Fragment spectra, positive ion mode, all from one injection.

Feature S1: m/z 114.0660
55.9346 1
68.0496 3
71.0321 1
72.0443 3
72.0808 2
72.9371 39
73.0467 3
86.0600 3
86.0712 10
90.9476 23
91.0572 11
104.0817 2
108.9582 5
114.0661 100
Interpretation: Ion formula C4H8N3O+; adduct and structure open. A better scan would help confirm this. Elutes at 222 s.

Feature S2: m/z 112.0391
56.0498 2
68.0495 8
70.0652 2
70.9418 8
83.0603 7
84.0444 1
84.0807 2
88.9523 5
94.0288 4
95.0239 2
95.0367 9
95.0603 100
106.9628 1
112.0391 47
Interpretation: Ion formula C5H6NO2+; adduct and structure open. Elutes at 222 s.

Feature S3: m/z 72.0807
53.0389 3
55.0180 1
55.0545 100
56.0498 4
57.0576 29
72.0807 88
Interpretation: Ion formula C4H10N+; adduct and structure open. Estimated probability 1.00. Elutes at 224 s.
Fragment ions: 55.0545 C4H7+ loss of NH3; 72.0807 C4H10N+ (precursor)

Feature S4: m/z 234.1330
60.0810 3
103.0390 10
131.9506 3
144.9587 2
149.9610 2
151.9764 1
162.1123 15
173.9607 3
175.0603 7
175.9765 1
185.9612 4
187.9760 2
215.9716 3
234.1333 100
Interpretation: Ion formula probably C10H20NO5+. Estimated probability 0.79. Elutes at 225 s.
Fragment ions: 60.0810 C3H10N+; 103.0390 C4H7O3+; 162.1123 C7H16NO3+ loss of C3H4O2; 175.0603 C7H11O5+ loss of C3H9N; 234.1333 C10H20NO5+ (precursor)

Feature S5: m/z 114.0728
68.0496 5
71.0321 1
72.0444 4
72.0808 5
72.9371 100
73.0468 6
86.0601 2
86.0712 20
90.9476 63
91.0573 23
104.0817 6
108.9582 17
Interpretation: No formula scored well. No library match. Elutes at 226 s.

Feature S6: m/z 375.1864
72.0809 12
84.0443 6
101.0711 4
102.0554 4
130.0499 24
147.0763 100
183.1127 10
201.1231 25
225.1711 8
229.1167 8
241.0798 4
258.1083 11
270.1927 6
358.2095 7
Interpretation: [M+H]+ of C15H26N4O7; a weak lead is Leu-Asp-Gln, CC(C)CC(N)C(=O)NC(CC(=O)O)C(=O)NC(CCC(N)=O)C(=O)O or something close to it. Estimated probability 0.51. Elutes at 229 s.
Fragment ions: 72.0809 C4H10N+; 84.0443 C4H6NO+; 101.0711 C4H9N2O+; 102.0554 C4H8NO2+; 130.0499 C5H8NO3+; 147.0763 C5H11N2O3+; 183.1127 C9H15N2O2+; 201.1231 C9H17N2O3+; 225.1711 C11H21N4O+; 258.1083 C10H16N3O5+

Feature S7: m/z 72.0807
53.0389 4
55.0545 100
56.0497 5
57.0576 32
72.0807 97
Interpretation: Ion formula C4H10N+; adduct and structure open. Estimated probability 1.00. Elutes at 231 s.
Fragment ions: 55.0545 C4H7+ loss of NH3; 56.0497 C3H6N+ loss of CH4; 72.0807 C4H10N+ (precursor)

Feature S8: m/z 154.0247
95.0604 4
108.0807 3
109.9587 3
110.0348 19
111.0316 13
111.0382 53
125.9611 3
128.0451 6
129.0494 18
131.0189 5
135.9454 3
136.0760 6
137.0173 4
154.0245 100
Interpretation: Ion formula probably C5H4N3O3+. This spectrum alone may not be enough to confirm it. Elutes at 231 s.

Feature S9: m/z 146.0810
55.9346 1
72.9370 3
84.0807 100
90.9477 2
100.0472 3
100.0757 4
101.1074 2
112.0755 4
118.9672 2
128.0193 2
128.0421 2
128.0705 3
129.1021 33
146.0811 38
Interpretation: Ion C6H12NO3+, likely [M+H]+ of C6H11NO3; structure open. Estimated probability 0.82. Elutes at 234 s.
Fragment ions: 84.0807 C5H10N+ loss of CH2O3; 100.0757 C5H10NO+ loss of CH2O2; 146.0811 C6H12NO3+ (precursor)

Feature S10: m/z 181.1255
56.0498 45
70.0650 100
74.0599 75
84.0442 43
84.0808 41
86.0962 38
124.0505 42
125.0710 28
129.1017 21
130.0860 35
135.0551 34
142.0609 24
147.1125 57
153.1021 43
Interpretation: No formula scored well. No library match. Elutes at 236 s.

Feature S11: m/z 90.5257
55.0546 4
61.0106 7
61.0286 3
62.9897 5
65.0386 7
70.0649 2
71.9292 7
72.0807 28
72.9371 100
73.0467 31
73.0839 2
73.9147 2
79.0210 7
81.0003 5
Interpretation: No formula scored well. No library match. Elutes at 237 s.

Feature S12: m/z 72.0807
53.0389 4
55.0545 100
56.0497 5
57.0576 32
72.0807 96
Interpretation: Ion formula C4H10N+; adduct and structure open. Estimated probability 1.00. Elutes at 238 s.
Fragment ions: 55.0545 C4H7+ loss of NH3; 56.0497 C3H6N+ loss of CH4; 72.0807 C4H10N+ (precursor)

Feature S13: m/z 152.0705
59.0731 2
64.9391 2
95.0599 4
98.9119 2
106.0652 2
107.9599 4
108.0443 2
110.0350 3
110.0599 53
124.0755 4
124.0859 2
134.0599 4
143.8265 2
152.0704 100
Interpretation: Likely Acetaminophen, CC(=O)Nc1ccc(O)cc1 (C8H9NO2, [M+H]+). Estimated probability 0.71. Elutes at 238 s.
Fragment ions: 110.0599 C6H8NO+ loss of C2H2O; 124.0755 C7H10NO+ loss of CO; 134.0599 C8H8NO+ loss of H2O; 152.0704 C8H10NO2+ (precursor)
Ranked candidates for C8H9NO2 [M+H]+: Acetaminophen, CC(=O)Nc1ccc(O)cc1: 71%; other: 29%

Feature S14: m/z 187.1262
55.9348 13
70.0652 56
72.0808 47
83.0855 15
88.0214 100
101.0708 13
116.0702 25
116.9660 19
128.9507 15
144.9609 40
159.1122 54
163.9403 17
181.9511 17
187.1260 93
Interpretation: Ion formula probably C9H19N2S+. A better scan would help confirm this. Elutes at 238 s.

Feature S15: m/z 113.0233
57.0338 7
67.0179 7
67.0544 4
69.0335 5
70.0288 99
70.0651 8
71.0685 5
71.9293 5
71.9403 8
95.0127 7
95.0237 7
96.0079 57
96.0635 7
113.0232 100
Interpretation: Ion formula C5H5O3+; adduct and structure open. A better scan would help confirm this. Elutes at 239 s.

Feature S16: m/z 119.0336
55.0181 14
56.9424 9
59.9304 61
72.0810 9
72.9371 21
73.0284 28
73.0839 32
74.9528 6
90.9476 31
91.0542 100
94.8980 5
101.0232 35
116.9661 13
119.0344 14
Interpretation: Ion C4H7O4+, likely [M+H]+ of C4H6O4; structure open. Some main peaks are unassigned, so the spectrum may be mixed. Elutes at 240 s.

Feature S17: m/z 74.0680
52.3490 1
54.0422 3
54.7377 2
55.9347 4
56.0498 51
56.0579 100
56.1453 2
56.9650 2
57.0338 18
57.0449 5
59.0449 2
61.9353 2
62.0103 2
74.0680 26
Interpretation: Ion formula C4H9O+; adduct and structure open. What was isolated is the M+1 isotope of that ion. Elutes at 240 s.

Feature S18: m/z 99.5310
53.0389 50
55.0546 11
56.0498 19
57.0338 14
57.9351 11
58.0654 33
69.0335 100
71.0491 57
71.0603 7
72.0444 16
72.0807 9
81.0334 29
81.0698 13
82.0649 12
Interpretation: No formula scored well. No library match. Elutes at 241 s.

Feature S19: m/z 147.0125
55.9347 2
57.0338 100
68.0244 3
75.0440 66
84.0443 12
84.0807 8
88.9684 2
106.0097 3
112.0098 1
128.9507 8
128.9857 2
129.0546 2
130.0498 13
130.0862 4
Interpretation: Likely inorganic or metal-containing ion. A better scan would help confirm this. Estimated probability 0.78. Elutes at 241 s.

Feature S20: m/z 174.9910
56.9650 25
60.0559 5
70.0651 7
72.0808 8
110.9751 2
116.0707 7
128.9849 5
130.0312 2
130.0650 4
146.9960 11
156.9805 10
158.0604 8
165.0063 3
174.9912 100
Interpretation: Likely inorganic or metal-containing ion. Estimated probability 0.80. Elutes at 242 s.

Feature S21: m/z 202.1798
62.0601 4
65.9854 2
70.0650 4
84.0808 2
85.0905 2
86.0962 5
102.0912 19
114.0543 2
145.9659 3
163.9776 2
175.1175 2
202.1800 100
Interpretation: Ion C11H24NO2+, likely [M+H]+ of C11H23NO2; structure open. Estimated probability 0.89. Elutes at 242 s.
Fragment ions: 62.0601 C2H8NO+; 70.0650 C4H8N+; 84.0808 C5H10N+; 86.0962 C5H12N+; 102.0912 C5H12NO+; 202.1800 C11H24NO2+ (precursor)
Ranked candidates for C11H23NO2 [M+H]+: 4-Hydroxy-1-(2-hydroxyethyl)-2,2,6,6-tetramethylpiperidine, CC1(C)CC(O)CC(C)(C)N1CCO: 31%; 1-(methoxymethyl)-2,2,6,6-tetramethylpiperidin-4-ol, COCN1C(C)(C)CC(O)CC1(C)C: 5%; other: 64%

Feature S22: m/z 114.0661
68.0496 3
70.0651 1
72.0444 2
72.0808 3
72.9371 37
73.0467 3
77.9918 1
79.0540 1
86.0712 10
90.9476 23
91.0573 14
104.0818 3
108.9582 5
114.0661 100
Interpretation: Ion formula C4H8N3O+; adduct and structure open. A better scan would help confirm this. Elutes at 242 s.

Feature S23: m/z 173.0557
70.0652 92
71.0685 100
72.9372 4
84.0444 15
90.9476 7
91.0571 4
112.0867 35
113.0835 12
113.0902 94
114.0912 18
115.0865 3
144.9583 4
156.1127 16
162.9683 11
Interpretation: Ion formula probably C6H9N2O4+. A better scan would help confirm this. Some main peaks are unassigned, so the spectrum may be mixed. Elutes at 243 s.

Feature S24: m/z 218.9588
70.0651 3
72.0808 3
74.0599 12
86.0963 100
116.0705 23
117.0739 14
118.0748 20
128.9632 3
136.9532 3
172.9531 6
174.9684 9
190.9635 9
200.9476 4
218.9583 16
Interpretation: Likely inorganic or metal-containing ion. Estimated probability 0.80. Elutes at 244 s.

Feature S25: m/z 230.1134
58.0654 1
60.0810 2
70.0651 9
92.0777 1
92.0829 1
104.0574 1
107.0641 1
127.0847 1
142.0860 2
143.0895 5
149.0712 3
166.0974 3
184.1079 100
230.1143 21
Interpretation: Ion C9H16N3O4+, likely [M+H]+ of C9H15N3O4; structure open. Likely class: Carboxylic acids and derivatives. Estimated probability 0.90. Elutes at 245 s.
Fragment ions: 70.0651 C4H8N+; 184.1079 C8H14N3O2+ loss of CH2O2; 230.1143 C9H16N3O4+ (precursor)

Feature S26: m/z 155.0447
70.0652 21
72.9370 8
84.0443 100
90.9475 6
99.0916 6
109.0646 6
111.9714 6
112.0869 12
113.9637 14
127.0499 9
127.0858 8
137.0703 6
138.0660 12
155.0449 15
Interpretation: Ion formula probably C6H7N2O3+. Estimated probability 0.88. Elutes at 246 s.
Fragment ions: 84.0443 C4H6NO+ loss of C2HNO2; 127.0499 C5H7N2O2+ loss of CO; 155.0449 C6H7N2O3+ (precursor)

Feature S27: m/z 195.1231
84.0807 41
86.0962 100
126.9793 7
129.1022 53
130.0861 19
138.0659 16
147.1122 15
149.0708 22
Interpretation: Ranked ion formulas (unconfirmed): C9H15N4O+ (75% of fragment height). Assuming C9H15N4O+: assigned ions: 149.0708 C8H9N2O+, 138.0659 C6H8N3O+, 129.1022 C6H13N2O+, 86.0962 C5H12N+, 84.0807 C5H10N+. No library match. Elutes at 247 s.

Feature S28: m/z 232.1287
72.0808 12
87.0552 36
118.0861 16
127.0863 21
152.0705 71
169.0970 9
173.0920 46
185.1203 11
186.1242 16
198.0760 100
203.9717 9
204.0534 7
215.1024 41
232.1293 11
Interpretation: Ion C9H18N3O4+, likely [M+H]+ of C9H17N3O4; structure open. Likely class: Carboxylic acids and derivatives. Estimated probability 0.99. Elutes at 247 s.
Fragment ions: 72.0808 C4H10N+; 87.0552 C3H7N2O+; 118.0861 C5H12NO2+; 127.0863 C6H11N2O+; 152.0705 C8H10NO2+ loss of CH8N2O2; 169.0970 C8H13N2O2+ loss of CH5NO2; 173.0920 C7H13N2O3+ loss of C2H5NO; 186.1242 C8H16N3O2+ loss of CH2O2; 215.1024 C9H15N2O4+ loss of NH3; 232.1293 C9H18N3O4+ (precursor)
Ranked candidates for C9H17N3O4 [M+H]+: Asn-Val, CC(C)C(NC(=O)C(N)CC(N)=O)C(=O)O: 34%; other: 66%

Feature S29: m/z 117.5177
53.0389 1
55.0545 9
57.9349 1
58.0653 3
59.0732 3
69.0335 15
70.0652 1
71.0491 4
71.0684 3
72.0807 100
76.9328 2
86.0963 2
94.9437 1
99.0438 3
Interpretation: No formula scored well. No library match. Elutes at 249 s.

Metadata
Source: Homo sapiens
Preparation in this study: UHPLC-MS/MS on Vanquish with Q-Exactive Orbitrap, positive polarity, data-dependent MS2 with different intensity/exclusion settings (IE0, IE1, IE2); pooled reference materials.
Run details: method: LC-MS/MS positive, data-dependent MS2 setting IE2; material: vaginal fluid
Data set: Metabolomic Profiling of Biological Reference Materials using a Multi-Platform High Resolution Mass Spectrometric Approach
